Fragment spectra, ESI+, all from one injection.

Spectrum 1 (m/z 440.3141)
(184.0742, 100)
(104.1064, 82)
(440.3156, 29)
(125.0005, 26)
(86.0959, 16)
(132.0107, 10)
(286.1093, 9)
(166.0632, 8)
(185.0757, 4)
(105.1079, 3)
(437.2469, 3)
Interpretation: Fragments with one fitting formula: 104.1064 C5H14NO+, 86.0959 C5H12N+. Possible markers: 104.1064 (choline). RT = 350 s

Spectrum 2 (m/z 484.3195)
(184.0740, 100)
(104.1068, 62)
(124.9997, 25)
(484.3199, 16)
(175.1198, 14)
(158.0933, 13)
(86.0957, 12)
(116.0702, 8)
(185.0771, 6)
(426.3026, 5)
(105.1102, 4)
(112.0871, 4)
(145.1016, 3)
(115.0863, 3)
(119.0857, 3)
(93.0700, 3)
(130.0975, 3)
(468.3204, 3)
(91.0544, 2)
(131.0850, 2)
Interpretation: Ion formula probably C26H47NO5P+. Likely class: Glycerophospholipids. RT = 355 s.
Peak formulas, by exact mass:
m/z 86.0957 C5H12N+
m/z 104.1068 C5H14NO+
m/z 116.0702 C5H10NO2+
m/z 124.9997 C2H6O4P+
m/z 184.0740 C5H15NO4P+
m/z 484.3199 C26H47NO5P+ (precursor)

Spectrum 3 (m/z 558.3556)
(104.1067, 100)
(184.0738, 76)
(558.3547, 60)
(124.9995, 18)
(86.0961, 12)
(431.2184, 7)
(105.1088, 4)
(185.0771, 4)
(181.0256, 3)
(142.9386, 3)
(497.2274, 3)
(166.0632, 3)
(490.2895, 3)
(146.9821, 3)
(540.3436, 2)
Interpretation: Likely formula C29H52NO7P ([M+H]+, ion C29H53NO7P+). Likely class: Glycerophospholipids. RT = 359 s.
Peak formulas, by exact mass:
m/z 86.0961 C5H12N+
m/z 104.1067 C5H14NO+
m/z 124.9995 C2H6O4P+
m/z 184.0738 C5H15NO4P+
m/z 431.2184 C21H36O7P+ loss of C8H17N
m/z 558.3547 C29H53NO7P+ (precursor)

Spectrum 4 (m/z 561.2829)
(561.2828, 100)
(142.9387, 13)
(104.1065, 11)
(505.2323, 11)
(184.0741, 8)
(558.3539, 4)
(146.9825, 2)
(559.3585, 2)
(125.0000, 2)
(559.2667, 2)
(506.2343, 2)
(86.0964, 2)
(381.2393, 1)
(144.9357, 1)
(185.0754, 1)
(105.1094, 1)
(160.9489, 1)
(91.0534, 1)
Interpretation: Fragments with one fitting formula: 104.1065 C5H14NO+, 86.0964 C5H12N+. Possible markers: 104.1065 (choline). RT = 363 s

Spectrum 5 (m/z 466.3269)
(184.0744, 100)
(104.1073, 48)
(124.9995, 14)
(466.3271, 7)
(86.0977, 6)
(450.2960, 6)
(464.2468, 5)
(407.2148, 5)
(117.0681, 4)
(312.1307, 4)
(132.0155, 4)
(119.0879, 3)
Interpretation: Ion formula C23H49NO6P+; adduct and structure open. RT = 371 s

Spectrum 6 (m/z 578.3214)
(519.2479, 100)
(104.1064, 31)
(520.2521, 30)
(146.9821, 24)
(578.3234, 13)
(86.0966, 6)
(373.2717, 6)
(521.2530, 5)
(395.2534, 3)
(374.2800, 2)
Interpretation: Tentatively the lipid LPC 21:5 (C29H50NO7P, [M+Na]+). RT = 377 s.
Peak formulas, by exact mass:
m/z 86.0966 C5H12N+
m/z 104.1064 C5H14NO+
m/z 146.9821 C2H5NaO4P+
m/z 519.2479 C26H41NaO7P+ loss of C3H9N
m/z 578.3234 C29H50NNaO7P+ (precursor)

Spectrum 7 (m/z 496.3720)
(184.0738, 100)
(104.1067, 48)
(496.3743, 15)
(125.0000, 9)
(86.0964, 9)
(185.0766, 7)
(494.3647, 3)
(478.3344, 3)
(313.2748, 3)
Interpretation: Fragments with one fitting formula: 104.1067 C5H14NO+, 86.0964 C5H12N+. Possible markers: 104.1067 (choline). RT = 421 s

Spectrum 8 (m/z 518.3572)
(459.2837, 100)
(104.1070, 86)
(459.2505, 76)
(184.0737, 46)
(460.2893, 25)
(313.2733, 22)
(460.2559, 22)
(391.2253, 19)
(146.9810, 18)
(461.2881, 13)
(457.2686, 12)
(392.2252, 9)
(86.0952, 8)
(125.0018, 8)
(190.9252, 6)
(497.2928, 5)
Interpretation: Tentatively the lipid LPC O-17:0 (C25H54NO6P, [M+Na]+). RT = 422 s.
Peak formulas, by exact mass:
m/z 104.1070 C5H14NO+
m/z 146.9810 C2H5NaO4P+
m/z 313.2733 C19H37O3+
m/z 459.2837 C22H45NaO6P+ loss of C3H9N

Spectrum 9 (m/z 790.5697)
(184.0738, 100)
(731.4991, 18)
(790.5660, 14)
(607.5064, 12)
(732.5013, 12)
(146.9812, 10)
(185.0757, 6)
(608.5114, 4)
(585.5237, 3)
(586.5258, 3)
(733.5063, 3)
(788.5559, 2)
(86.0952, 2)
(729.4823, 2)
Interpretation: Ion formula probably C44H82NNaO7P+. Likely class: Glycerophospholipids. This scan alone may not settle the call. RT = 549 s.
Peak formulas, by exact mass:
m/z 146.9812 C2H5NaO4P+
m/z 731.4991 C41H73NaO7P+ loss of C3H9N
m/z 732.5013 C41H74NaO7P+•
m/z 790.5660 C44H82NNaO7P+ (precursor)

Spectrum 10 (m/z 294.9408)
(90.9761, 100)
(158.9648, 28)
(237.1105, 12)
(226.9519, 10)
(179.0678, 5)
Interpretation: Reads as inorganic or metal-containing ion. RT = 662 s

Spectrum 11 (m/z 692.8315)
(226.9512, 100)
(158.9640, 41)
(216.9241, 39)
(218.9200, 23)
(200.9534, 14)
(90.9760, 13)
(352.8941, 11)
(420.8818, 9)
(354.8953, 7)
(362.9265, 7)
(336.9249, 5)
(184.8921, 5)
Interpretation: Reads as inorganic or metal-containing ion. RT = 685 s

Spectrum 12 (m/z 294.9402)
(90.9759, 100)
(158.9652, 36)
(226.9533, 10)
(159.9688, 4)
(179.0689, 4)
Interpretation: Reads as inorganic or metal-containing ion. RT = 726 s

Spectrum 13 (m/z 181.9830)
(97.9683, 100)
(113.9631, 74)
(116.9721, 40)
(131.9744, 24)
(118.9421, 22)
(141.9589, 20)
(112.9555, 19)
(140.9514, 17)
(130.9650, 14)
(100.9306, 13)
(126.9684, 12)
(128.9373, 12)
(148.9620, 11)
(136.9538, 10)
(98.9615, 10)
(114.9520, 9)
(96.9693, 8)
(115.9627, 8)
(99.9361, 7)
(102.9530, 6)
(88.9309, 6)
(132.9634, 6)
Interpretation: Reads as inorganic or metal-containing ion. RT = 764 s

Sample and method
Species: Kyphosus hawaiiensis
Instrument: maXis
Study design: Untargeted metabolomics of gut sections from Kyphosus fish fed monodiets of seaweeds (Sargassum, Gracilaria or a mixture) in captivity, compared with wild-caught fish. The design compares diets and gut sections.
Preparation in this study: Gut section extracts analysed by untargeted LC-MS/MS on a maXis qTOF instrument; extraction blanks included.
Material: pyloric caeca
Setting: wild-caught
Treatment: wild diet
Dataset: Kyphosid gut samples from Kona monodiet trials Feb 2020
MassIVE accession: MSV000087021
